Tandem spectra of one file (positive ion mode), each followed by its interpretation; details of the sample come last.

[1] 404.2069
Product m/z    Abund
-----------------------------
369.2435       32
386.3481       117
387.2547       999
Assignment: Tentative composition C22H31ClN3O2+. This scan alone may not settle the call. Much of the strong signal is not assigned to this ion. It comes off at 6.9 min.

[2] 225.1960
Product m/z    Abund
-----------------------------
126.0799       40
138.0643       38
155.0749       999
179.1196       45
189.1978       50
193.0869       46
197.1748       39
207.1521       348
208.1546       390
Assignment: Composition C13H25N2O+; not identified further. This scan alone may not settle the call. Much of the strong signal is not assigned to this ion. It comes off at 6.9 min.

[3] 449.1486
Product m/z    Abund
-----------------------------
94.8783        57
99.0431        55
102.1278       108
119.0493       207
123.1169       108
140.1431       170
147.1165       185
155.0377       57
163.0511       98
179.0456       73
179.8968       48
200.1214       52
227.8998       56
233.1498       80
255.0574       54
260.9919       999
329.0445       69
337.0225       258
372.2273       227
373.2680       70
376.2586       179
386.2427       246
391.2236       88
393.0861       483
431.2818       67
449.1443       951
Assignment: Neutral losses: C4H8 to 393.0861. Fragments with one fitting formula: 147.1165 C11H15+, 140.1431 C9H18N+, 123.1169 C9H15+, 102.1278 C6H16N+. It comes off at 7.1 min.

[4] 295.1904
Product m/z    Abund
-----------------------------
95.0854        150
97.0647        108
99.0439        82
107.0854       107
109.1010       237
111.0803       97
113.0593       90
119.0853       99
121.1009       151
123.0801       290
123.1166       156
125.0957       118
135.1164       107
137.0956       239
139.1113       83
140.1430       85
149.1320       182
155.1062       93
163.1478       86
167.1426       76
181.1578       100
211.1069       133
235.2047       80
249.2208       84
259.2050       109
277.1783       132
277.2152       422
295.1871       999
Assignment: Composition C17H27O4+; not identified further. Estimated probability 0.98. It comes off at 7.2 min.
Peak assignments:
m/z 95.0854 C7H11+
m/z 97.0647 C6H9O+
m/z 99.0439 C5H7O2+
m/z 107.0854 C8H11+
m/z 109.1010 C8H13+
m/z 111.0803 C7H11O+
m/z 113.0593 C6H9O2+
m/z 119.0853 C9H11+
m/z 121.1009 C9H13+
m/z 123.0801 C8H11O+
m/z 123.1166 C9H15+
m/z 125.0957 C8H13O+
m/z 135.1164 C10H15+
m/z 137.0956 C9H13O+
m/z 139.1113 C9H15O+
m/z 149.1320 C11H17+
m/z 155.1062 C9H15O2+
m/z 163.1478 C12H19+
m/z 167.1426 C11H19O+
m/z 181.1578 C12H21O+
m/z 277.1783 C17H25O3+ loss of H2O
m/z 295.1871 C17H27O4+ (precursor)

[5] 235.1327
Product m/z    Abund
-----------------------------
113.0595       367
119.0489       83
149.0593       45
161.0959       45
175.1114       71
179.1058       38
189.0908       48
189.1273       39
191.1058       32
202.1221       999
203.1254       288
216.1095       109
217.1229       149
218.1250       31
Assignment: C14H19O3+; most likely C14H18O3 as [M+H]+. No structure assigned. It comes off at 7.3 min.

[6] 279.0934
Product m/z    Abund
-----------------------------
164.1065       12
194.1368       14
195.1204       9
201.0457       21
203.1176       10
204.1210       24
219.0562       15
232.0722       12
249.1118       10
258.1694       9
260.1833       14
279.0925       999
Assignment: Tentative composition C18H16OP+. It comes off at 7.3 min.

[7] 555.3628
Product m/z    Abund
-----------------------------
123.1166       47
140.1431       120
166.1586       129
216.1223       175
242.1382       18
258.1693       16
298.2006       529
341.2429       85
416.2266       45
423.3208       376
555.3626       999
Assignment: Ranked ion formulas (unconfirmed): C29H51N2O8+, score 0.23. Neutral losses: C5H8O4 to 423.3208. Fragments with one fitting formula: 166.1586 C11H20N+, 140.1431 C9H18N+, 123.1166 C9H15+. It comes off at 7.4 min.

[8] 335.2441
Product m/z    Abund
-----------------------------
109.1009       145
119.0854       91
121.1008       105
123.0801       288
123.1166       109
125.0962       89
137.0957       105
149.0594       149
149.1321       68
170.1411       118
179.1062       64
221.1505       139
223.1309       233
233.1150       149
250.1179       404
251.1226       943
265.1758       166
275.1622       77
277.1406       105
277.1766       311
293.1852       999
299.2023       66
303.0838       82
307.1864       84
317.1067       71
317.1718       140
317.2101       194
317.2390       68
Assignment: Fragments with one fitting formula: 149.1321 C11H17+, 123.1166 C9H15+, 121.1008 C9H13+, 119.0854 C9H11+, 109.1009 C8H13+. It comes off at 7.4 min.

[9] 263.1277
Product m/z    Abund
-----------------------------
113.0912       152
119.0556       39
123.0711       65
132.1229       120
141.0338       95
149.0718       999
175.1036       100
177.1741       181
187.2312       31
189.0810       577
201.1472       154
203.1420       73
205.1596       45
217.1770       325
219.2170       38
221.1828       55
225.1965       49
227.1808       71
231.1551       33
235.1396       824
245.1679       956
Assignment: Composition C15H19O4+; not identified further. This scan alone may not settle the call. Much of the strong signal is not assigned to this ion. It comes off at 7.5 min.

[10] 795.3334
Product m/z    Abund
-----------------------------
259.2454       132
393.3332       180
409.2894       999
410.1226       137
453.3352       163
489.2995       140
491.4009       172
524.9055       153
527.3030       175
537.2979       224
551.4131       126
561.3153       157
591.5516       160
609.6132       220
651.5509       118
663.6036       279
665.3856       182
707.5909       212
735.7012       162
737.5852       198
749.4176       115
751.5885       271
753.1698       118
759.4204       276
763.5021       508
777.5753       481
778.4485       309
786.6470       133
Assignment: Tentative composition C44H52NaO12+. This ion alone may not settle the call. It comes off at 7.6 min.

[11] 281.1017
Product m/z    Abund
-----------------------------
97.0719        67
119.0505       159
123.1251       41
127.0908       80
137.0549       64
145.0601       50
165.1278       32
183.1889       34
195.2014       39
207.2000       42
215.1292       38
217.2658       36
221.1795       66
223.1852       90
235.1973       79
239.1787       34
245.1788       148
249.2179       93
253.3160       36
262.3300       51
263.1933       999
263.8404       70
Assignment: Composition C14H17O6+; not identified further. This scan alone may not settle the call. Much of the strong signal is not assigned to this ion. It comes off at 7.7 min.

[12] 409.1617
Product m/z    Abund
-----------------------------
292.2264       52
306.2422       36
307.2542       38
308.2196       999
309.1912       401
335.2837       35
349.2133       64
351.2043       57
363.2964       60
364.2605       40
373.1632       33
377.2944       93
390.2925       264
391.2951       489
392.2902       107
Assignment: Tentative composition C22H26NaO6+. This ion alone may not settle the call. It comes off at 7.9 min.

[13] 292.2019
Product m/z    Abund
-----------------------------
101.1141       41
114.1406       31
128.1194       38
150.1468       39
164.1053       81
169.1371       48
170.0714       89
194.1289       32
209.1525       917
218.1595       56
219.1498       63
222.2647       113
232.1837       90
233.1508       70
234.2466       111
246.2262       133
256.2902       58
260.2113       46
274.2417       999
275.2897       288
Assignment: Composition C16H26N3O2+; not identified further. This scan alone may not settle the call. It comes off at 7.9 min.

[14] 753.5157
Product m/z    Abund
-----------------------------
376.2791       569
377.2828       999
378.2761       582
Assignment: Ranked ion formulas (unconfirmed): C42H73O11+, score 0.18. It comes off at 8.1 min.

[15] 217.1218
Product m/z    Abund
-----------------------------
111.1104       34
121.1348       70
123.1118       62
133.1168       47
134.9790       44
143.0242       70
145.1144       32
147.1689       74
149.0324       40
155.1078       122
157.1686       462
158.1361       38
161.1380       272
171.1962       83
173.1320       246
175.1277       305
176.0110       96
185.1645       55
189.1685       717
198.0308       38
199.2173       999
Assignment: Neutral losses: CO2 to 173.1320. Fragments with one fitting formula: 173.1320 C13H17+. It comes off at 8.1 min.

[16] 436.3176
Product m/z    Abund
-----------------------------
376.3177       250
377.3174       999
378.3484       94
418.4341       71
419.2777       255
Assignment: Ranked ion formulas (unconfirmed): C29H42NO2+, score 0.20. It comes off at 8.3 min.

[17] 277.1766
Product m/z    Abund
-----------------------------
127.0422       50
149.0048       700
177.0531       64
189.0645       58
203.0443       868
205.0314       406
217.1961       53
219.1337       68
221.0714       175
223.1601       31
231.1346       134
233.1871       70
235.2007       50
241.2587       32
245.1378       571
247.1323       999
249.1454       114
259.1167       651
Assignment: Neutral losses: C2H4 to 249.1454, C2H6O to 231.1346. It comes off at 8.3 min.

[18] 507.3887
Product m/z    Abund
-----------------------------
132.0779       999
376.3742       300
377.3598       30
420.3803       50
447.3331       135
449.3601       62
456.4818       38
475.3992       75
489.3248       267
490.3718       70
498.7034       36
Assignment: Tentative composition C28H51N4O4+. This scan alone may not settle the call. Estimated probability 0.75. It comes off at 8.4 min.
Peak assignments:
m/z 447.3331 C25H43N4O3+ loss of C3H8O

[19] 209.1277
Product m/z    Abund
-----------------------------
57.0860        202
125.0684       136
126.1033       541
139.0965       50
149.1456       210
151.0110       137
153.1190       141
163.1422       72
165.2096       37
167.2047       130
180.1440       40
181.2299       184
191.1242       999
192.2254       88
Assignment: Composition C11H17N2O2+; not identified further. This scan alone may not settle the call. Much of the strong signal is not assigned to this ion. It comes off at 8.7 min.

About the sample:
Species: Homo sapiens
MS platform: LTQ Orbitrap Velos
Study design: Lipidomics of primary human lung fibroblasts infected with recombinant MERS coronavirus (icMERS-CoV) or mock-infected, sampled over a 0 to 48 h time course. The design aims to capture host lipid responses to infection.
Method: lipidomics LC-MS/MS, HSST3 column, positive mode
Material: primary lung fibroblasts
Treatment: icMERS-CoV infection
Time: 36 h
Dataset: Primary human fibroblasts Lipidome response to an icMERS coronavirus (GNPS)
